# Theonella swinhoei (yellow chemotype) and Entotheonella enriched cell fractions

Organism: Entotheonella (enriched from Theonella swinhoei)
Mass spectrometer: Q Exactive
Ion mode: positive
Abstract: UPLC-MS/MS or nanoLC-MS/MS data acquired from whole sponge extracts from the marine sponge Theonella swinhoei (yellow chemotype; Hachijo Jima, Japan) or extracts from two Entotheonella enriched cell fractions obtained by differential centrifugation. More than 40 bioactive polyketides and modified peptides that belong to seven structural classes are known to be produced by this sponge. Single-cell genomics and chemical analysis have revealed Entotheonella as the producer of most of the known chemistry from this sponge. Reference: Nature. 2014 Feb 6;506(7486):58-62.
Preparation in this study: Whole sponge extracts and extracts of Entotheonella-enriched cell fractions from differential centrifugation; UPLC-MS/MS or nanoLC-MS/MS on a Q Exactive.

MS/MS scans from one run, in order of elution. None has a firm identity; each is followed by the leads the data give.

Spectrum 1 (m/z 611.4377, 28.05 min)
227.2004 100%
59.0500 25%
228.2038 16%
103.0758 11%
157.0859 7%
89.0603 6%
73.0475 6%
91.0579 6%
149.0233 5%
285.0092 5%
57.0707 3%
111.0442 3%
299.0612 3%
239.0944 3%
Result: By mass alone: 103.0758 C5H11O2+, 89.0603 C4H9O2+, 59.0500 C3H7O+. No formula scored well. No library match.

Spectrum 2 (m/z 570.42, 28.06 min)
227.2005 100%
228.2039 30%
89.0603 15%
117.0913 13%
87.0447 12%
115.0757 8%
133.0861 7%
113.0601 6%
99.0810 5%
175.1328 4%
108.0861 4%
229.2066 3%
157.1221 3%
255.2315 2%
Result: By mass alone: 117.0913 C6H13O2+, 115.0757 C6H11O2+, 113.0601 C6H9O2+, 89.0603 C4H9O2+, 87.0447 C4H7O2+. No formula scored well. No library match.

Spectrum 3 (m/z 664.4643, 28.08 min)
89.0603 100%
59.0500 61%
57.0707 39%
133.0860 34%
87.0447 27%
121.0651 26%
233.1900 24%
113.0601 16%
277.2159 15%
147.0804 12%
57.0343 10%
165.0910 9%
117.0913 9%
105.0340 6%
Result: By mass alone: 121.0651 C8H9O+, 117.0913 C6H13O2+, 113.0601 C6H9O2+, 89.0603 C4H9O2+, 87.0447 C4H7O2+, 59.0500 C3H7O+, 57.0707 C4H9+, 57.0343 C3H5O+. No formula scored well. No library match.

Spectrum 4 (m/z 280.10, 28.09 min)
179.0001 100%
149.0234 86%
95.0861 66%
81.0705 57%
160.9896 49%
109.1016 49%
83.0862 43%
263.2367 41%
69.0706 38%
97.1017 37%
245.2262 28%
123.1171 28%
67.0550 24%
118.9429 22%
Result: By mass alone: 123.1171 C9H15+, 109.1016 C8H13+, 97.1017 C7H13+, 95.0861 C7H11+, 83.0862 C6H11+, 81.0705 C6H9+, 69.0706 C5H9+, 67.0550 C5H7+. No formula scored well. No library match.

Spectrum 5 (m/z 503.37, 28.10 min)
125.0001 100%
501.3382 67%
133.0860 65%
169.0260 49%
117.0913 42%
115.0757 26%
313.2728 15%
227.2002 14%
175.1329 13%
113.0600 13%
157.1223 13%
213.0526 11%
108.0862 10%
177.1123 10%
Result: By mass alone: 117.0913 C6H13O2+, 115.0757 C6H11O2+, 113.0600 C6H9O2+. No formula scored well. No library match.

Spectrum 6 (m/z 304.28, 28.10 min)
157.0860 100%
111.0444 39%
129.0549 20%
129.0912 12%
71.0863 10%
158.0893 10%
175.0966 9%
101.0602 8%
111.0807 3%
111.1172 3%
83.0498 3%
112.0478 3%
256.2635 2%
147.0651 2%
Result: By mass alone: 101.0602 C5H9O2+, 71.0863 C5H11+. No formula scored well. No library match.

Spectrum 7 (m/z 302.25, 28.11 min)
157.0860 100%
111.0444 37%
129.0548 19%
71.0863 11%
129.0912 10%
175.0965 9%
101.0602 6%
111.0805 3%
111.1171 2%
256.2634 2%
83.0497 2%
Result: By mass alone: 101.0602 C5H9O2+, 71.0863 C5H11+. No formula scored well. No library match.

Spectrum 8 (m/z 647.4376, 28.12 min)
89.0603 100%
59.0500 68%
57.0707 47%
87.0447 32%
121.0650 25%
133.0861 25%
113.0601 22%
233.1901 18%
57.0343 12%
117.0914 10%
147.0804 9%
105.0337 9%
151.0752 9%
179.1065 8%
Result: By mass alone: 121.0650 C8H9O+, 117.0914 C6H13O2+, 113.0601 C6H9O2+, 89.0603 C4H9O2+, 87.0447 C4H7O2+, 59.0500 C3H7O+, 57.0707 C4H9+, 57.0343 C3H5O+. No formula scored well. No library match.
